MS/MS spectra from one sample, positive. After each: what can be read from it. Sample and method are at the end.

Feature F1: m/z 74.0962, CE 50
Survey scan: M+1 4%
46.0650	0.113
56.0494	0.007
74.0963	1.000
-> Ion formula C4H12N+; adduct and structure open. Confidence 1.00. It comes off at 997 s.
Peak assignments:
  46.0650 = C2H8N+
  74.0963 = C4H12N+ precursor

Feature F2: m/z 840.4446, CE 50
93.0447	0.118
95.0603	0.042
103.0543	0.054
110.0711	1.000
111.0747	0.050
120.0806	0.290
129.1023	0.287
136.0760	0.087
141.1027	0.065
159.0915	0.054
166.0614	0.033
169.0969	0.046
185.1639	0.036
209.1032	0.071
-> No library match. Formula: undetermined. By mass alone: 159.0915 C10H11N2+, 129.1023 C6H13N2O+, 120.0806 C8H10N+, 110.0711 C5H8N3+, 103.0543 C8H7+, 93.0447 C5H5N2+. Commonly read as 120.0806 (phenylalanine immonium), 110.0711 (histidine immonium), though other structures fit. The spectrum may be mixed. It comes off at 997 s.

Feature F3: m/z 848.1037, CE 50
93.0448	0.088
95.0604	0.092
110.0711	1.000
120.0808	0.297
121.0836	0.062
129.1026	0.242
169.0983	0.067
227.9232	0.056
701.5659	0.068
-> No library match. Formula: undetermined. By mass alone: 120.0808 C8H10N+, 110.0711 C5H8N3+, 95.0604 C5H7N2+, 93.0448 C5H5N2+. Commonly read as 120.0808 (phenylalanine immonium), 110.0711 (histidine immonium), though other structures fit. The spectrum may be mixed. It comes off at 998 s.

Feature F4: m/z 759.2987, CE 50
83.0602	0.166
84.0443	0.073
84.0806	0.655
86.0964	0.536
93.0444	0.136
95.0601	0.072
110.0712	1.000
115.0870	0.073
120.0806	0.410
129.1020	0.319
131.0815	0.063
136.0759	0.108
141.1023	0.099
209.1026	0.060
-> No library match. Formula: undetermined. By mass alone: 141.1023 C7H13N2O+, 136.0759 C8H10NO+, 131.0815 C5H11N2O2+, 129.1020 C6H13N2O+, 120.0806 C8H10N+, 110.0712 C5H8N3+, 95.0601 C5H7N2+, 93.0444 C5H5N2+, 86.0964 C5H12N+, 84.0806 C5H10N+, 84.0443 C4H6NO+, 83.0602 C4H7N2+. Commonly read as 120.0806 (phenylalanine immonium), 110.0712 (histidine immonium), 86.0964 (leucine or isoleucine immonium), though other structures fit. The spectrum may be mixed. It comes off at 996 s.

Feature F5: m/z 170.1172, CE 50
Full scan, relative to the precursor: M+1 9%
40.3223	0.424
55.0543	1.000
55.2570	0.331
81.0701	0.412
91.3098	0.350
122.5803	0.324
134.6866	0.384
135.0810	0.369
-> Ion formula C9H16NO2+; adduct and structure open. Much of the strong signal is not assigned to this ion. It comes off at 998 s.

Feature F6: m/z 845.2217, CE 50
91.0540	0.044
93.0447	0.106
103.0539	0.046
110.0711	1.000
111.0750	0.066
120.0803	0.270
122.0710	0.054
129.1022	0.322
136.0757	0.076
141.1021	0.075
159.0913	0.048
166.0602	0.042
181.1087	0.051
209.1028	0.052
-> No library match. Formula: undetermined. By mass alone: 141.1021 C7H13N2O+, 136.0757 C8H10NO+, 129.1022 C6H13N2O+, 122.0710 C6H8N3+, 120.0803 C8H10N+, 110.0711 C5H8N3+, 93.0447 C5H5N2+. Commonly read as 120.0803 (phenylalanine immonium), 110.0711 (histidine immonium), though other structures fit. The spectrum may be mixed. It comes off at 1000 s.

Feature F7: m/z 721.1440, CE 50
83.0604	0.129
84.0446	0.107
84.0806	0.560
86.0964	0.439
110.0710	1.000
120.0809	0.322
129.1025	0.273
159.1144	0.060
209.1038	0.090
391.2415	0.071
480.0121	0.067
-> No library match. Formula: undetermined. By mass alone: 129.1025 C6H13N2O+, 120.0809 C8H10N+, 110.0710 C5H8N3+, 86.0964 C5H12N+, 84.0806 C5H10N+, 84.0446 C4H6NO+, 83.0604 C4H7N2+. Commonly read as 120.0809 (phenylalanine immonium), 110.0710 (histidine immonium), 86.0964 (leucine or isoleucine immonium), though other structures fit. The spectrum may be mixed. It comes off at 1001 s.

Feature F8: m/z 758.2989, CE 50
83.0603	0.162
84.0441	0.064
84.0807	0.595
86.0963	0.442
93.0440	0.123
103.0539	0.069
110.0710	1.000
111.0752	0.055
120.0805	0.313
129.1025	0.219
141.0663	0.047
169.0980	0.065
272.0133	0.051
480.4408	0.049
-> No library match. Formula: undetermined. By mass alone: 129.1025 C6H13N2O+, 120.0805 C8H10N+, 110.0710 C5H8N3+, 103.0539 C8H7+, 86.0963 C5H12N+, 84.0807 C5H10N+, 84.0441 C4H6NO+, 83.0603 C4H7N2+. Commonly read as 120.0805 (phenylalanine immonium), 110.0710 (histidine immonium), 86.0963 (leucine or isoleucine immonium), though other structures fit. The spectrum may be mixed. It comes off at 1001 s.

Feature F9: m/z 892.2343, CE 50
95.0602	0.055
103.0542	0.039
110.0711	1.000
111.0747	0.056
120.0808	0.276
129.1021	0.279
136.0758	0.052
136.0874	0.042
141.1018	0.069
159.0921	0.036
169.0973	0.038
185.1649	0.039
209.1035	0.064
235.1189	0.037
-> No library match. Formula: undetermined. By mass alone: 141.1018 C7H13N2O+, 136.0758 C8H10NO+, 129.1021 C6H13N2O+, 120.0808 C8H10N+, 110.0711 C5H8N3+, 95.0602 C5H7N2+. Commonly read as 120.0808 (phenylalanine immonium), 110.0711 (histidine immonium), though other structures fit. The spectrum may be mixed. It comes off at 1001 s.

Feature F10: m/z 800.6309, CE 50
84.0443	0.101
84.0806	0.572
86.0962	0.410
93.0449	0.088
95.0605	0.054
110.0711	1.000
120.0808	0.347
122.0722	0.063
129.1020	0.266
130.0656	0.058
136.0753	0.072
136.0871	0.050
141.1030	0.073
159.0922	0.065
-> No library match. Formula: undetermined. By mass alone: 136.0871 C7H10N3+, 136.0753 C8H10NO+, 129.1020 C6H13N2O+, 120.0808 C8H10N+, 110.0711 C5H8N3+, 95.0605 C5H7N2+, 93.0449 C5H5N2+, 86.0962 C5H12N+, 84.0806 C5H10N+, 84.0443 C4H6NO+. Commonly read as 120.0808 (phenylalanine immonium), 110.0711 (histidine immonium), 86.0962 (leucine or isoleucine immonium), though other structures fit. The spectrum may be mixed. It comes off at 1001 s.

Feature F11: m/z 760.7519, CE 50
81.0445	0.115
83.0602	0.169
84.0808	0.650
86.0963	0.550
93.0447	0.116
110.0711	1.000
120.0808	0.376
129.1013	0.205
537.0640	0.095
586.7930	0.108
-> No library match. Formula: undetermined. By mass alone: 120.0808 C8H10N+, 110.0711 C5H8N3+, 93.0447 C5H5N2+, 86.0963 C5H12N+, 84.0808 C5H10N+, 83.0602 C4H7N2+, 81.0445 C4H5N2+. Commonly read as 120.0808 (phenylalanine immonium), 110.0711 (histidine immonium), 86.0963 (leucine or isoleucine immonium), though other structures fit. The spectrum may be mixed. It comes off at 998 s.

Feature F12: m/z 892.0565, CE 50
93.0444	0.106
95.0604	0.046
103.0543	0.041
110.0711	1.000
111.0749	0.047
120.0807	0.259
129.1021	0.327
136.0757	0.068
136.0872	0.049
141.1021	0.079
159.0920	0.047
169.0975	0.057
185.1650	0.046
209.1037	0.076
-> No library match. Formula: undetermined. By mass alone: 169.0975 C8H13N2O2+, 141.1021 C7H13N2O+, 136.0757 C8H10NO+, 129.1021 C6H13N2O+, 120.0807 C8H10N+, 110.0711 C5H8N3+, 93.0444 C5H5N2+. Commonly read as 120.0807 (phenylalanine immonium), 110.0711 (histidine immonium), though other structures fit. The spectrum may be mixed. It comes off at 999 s.

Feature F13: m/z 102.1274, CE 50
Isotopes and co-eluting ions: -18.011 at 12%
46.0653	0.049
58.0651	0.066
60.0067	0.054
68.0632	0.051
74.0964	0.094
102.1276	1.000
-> C6H16N+; most likely C6H15N as [M+H]+. No structure assigned. Class: Organonitrogen compounds. Confidence 0.83. It comes off at 998 s.
Chance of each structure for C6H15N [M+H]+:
  Triethylamine, CCN(CC)CC, p=41%
  hexylamine, CCCCCCN, p=25%
  methanidyl(pentan-2-yl)azanium, [CH2-][NH2+]C(C)CCC, p=6%
  none of these, p=28%
Peak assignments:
  46.0653 = C2H8N+
  58.0651 = C3H8N+
  74.0964 = C4H12N+
  102.1276 = C6H16N+ precursor

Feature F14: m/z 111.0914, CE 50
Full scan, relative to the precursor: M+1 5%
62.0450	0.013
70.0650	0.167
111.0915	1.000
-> Ion formula C6H11N2+; adduct and structure open. This scan alone may not settle the call. Confidence 0.97. It comes off at 998 s.
Peak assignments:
  70.0650 = C4H8N+
  111.0915 = C6H11N2+ precursor

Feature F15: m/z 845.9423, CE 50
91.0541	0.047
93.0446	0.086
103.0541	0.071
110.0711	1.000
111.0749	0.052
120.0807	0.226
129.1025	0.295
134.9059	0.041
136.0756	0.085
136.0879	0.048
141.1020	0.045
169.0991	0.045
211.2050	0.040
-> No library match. Formula: undetermined. By mass alone: 136.0756 C8H10NO+, 129.1025 C6H13N2O+, 120.0807 C8H10N+, 110.0711 C5H8N3+, 103.0541 C8H7+, 93.0446 C5H5N2+. Commonly read as 120.0807 (phenylalanine immonium), 110.0711 (histidine immonium), though other structures fit. The spectrum may be mixed. It comes off at 998 s.

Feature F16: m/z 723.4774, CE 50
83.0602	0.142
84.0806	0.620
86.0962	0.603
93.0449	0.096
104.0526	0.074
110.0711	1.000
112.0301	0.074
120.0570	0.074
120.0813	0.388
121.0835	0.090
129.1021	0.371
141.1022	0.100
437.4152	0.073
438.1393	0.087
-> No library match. Ranked ion formulas (unconfirmed): C33H68N6O9P+ (score 0.11, explains 84%). By mass alone: 141.1022 C7H13N2O+, 129.1021 C6H13N2O+, 110.0711 C5H8N3+, 93.0449 C5H5N2+, 86.0962 C5H12N+, 84.0806 C5H10N+, 83.0602 C4H7N2+. Commonly read as 110.0711 (histidine immonium), 86.0962 (leucine or isoleucine immonium), 84.0806 (lysine or pipecolate immonium), though other structures fit. The spectrum may be mixed. It comes off at 1000 s.

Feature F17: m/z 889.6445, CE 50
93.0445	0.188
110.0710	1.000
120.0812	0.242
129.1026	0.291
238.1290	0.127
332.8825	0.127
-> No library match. Formula: undetermined. By mass alone: 129.1026 C6H13N2O+, 110.0710 C5H8N3+, 93.0445 C5H5N2+. Commonly read as 110.0710 (histidine immonium), though other structures fit. The spectrum may be mixed. It comes off at 997 s.

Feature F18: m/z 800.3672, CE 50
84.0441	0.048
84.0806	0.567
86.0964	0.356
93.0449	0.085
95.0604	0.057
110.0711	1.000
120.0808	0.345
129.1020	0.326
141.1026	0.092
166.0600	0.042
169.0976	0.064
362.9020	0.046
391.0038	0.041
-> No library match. Formula: undetermined. By mass alone: 141.1026 C7H13N2O+, 129.1020 C6H13N2O+, 120.0808 C8H10N+, 110.0711 C5H8N3+, 95.0604 C5H7N2+, 93.0449 C5H5N2+, 86.0964 C5H12N+, 84.0806 C5H10N+. Commonly read as 120.0808 (phenylalanine immonium), 110.0711 (histidine immonium), 86.0964 (leucine or isoleucine immonium), though other structures fit. The spectrum may be mixed. It comes off at 999 s.

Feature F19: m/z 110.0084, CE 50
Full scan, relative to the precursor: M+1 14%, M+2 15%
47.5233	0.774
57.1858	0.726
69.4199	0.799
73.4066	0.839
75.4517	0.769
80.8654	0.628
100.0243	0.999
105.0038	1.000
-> Reads as magnesium adduct ion (MgC3H4NO2+). This scan alone may not settle the call. Confidence 0.94. It comes off at 1001 s.

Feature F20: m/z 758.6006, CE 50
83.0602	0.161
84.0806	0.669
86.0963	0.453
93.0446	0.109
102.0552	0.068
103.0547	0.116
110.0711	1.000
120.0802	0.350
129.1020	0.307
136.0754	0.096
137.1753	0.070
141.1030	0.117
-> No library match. Formula: undetermined. By mass alone: 136.0754 C8H10NO+, 129.1020 C6H13N2O+, 120.0802 C8H10N+, 110.0711 C5H8N3+, 102.0552 C4H8NO2+, 93.0446 C5H5N2+, 86.0963 C5H12N+, 84.0806 C5H10N+, 83.0602 C4H7N2+. Commonly read as 120.0802 (phenylalanine immonium), 110.0711 (histidine immonium), 86.0963 (leucine or isoleucine immonium), though other structures fit. It comes off at 997 s.

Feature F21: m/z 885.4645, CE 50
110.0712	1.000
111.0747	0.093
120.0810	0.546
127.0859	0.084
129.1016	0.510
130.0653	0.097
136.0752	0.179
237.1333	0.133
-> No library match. Formula: undetermined. By mass alone: 136.0752 C8H10NO+, 130.0653 C9H8N+, 129.1016 C6H13N2O+, 120.0810 C8H10N+, 110.0712 C5H8N3+. Commonly read as 136.0752 (tyrosine immonium), 120.0810 (phenylalanine immonium), 110.0712 (histidine immonium), though other structures fit. The spectrum may be mixed. It comes off at 998 s.

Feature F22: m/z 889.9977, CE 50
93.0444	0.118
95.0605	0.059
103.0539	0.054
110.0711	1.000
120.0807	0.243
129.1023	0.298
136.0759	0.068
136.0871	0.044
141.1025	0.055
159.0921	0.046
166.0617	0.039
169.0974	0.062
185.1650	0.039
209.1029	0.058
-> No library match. Formula: undetermined. By mass alone: 169.0974 C8H13N2O2+, 141.1025 C7H13N2O+, 136.0759 C8H10NO+, 129.1023 C6H13N2O+, 120.0807 C8H10N+, 110.0711 C5H8N3+, 103.0539 C8H7+, 95.0605 C5H7N2+, 93.0444 C5H5N2+. Commonly read as 120.0807 (phenylalanine immonium), 110.0711 (histidine immonium), though other structures fit. The spectrum may be mixed. It comes off at 998 s.

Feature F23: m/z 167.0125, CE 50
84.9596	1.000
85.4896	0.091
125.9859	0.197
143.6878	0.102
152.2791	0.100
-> Reads as calcium adduct ion (CaC5H7N2O2+). This scan alone may not settle the call. Confidence 0.74. It comes off at 998 s.

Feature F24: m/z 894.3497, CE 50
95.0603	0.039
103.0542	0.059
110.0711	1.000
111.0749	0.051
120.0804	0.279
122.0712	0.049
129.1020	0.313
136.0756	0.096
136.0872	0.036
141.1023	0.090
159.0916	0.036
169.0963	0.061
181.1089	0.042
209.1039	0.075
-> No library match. Formula: undetermined. By mass alone: 141.1023 C7H13N2O+, 136.0756 C8H10NO+, 129.1020 C6H13N2O+, 120.0804 C8H10N+, 110.0711 C5H8N3+, 103.0542 C8H7+. Commonly read as 120.0804 (phenylalanine immonium), 110.0711 (histidine immonium), though other structures fit. The spectrum may be mixed. It comes off at 999 s.

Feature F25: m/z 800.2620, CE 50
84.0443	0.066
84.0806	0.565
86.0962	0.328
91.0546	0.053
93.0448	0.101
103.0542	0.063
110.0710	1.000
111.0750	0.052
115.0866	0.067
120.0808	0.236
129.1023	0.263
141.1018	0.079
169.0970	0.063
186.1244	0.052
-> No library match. Formula: undetermined. By mass alone: 169.0970 C8H13N2O2+, 141.1018 C7H13N2O+, 129.1023 C6H13N2O+, 120.0808 C8H10N+, 115.0866 C5H11N2O+, 110.0710 C5H8N3+, 103.0542 C8H7+, 93.0448 C5H5N2+, 91.0546 C7H7+, 86.0962 C5H12N+, 84.0806 C5H10N+, 84.0443 C4H6NO+. Commonly read as 120.0808 (phenylalanine immonium), 110.0710 (histidine immonium), 86.0962 (leucine or isoleucine immonium), though other structures fit. The spectrum may be mixed. It comes off at 997 s.

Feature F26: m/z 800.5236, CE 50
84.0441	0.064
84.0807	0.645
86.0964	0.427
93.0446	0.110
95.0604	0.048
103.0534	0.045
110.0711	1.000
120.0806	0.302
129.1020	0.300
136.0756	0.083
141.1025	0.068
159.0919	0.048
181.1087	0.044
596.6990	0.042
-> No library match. Formula: undetermined. By mass alone: 141.1025 C7H13N2O+, 136.0756 C8H10NO+, 129.1020 C6H13N2O+, 120.0806 C8H10N+, 110.0711 C5H8N3+, 93.0446 C5H5N2+, 86.0964 C5H12N+, 84.0807 C5H10N+, 84.0441 C4H6NO+. Commonly read as 120.0806 (phenylalanine immonium), 110.0711 (histidine immonium), 86.0964 (leucine or isoleucine immonium), though other structures fit. The spectrum may be mixed. It comes off at 999 s.

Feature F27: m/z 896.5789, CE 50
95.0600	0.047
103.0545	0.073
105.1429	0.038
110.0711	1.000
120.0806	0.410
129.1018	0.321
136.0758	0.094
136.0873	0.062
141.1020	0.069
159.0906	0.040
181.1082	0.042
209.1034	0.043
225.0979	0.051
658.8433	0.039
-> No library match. Formula: undetermined. By mass alone: 141.1020 C7H13N2O+, 136.0758 C8H10NO+, 129.1018 C6H13N2O+, 120.0806 C8H10N+, 110.0711 C5H8N3+, 103.0545 C8H7+. Commonly read as 120.0806 (phenylalanine immonium), 110.0711 (histidine immonium), though other structures fit. The spectrum may be mixed. It comes off at 997 s.

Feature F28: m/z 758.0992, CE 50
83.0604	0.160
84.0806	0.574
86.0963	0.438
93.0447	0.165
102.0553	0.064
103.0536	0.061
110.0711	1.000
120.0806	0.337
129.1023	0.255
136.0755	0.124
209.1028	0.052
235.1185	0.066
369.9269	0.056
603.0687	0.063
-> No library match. Formula: undetermined. By mass alone: 136.0755 C8H10NO+, 129.1023 C6H13N2O+, 120.0806 C8H10N+, 110.0711 C5H8N3+, 102.0553 C4H8NO2+, 93.0447 C5H5N2+, 86.0963 C5H12N+, 84.0806 C5H10N+, 83.0604 C4H7N2+. Commonly read as 120.0806 (phenylalanine immonium), 110.0711 (histidine immonium), 86.0963 (leucine or isoleucine immonium), though other structures fit. The spectrum may be mixed. It comes off at 1000 s.

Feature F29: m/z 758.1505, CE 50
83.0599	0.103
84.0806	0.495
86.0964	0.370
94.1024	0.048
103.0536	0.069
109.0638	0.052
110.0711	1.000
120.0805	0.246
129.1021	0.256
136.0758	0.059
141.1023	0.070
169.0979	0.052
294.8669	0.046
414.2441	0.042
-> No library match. Formula: undetermined. By mass alone: 141.1023 C7H13N2O+, 136.0758 C8H10NO+, 129.1021 C6H13N2O+, 120.0805 C8H10N+, 110.0711 C5H8N3+, 103.0536 C8H7+, 86.0964 C5H12N+, 84.0806 C5H10N+, 83.0599 C4H7N2+. Commonly read as 120.0805 (phenylalanine immonium), 110.0711 (histidine immonium), 86.0964 (leucine or isoleucine immonium), though other structures fit. The spectrum may be mixed. It comes off at 998 s.

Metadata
Sample origin: Homo sapiens (uninfected)
Mass spectrometer: Thermo Orbitrap Exploris 240
Sample: dose: 41 µM; health: uninfected; time: 12 h; material: red blood cells; chromatography: HILIC; Atlantis Premier BEH Z-HILIC (100 x 2.1mm, 1.7um)
Study: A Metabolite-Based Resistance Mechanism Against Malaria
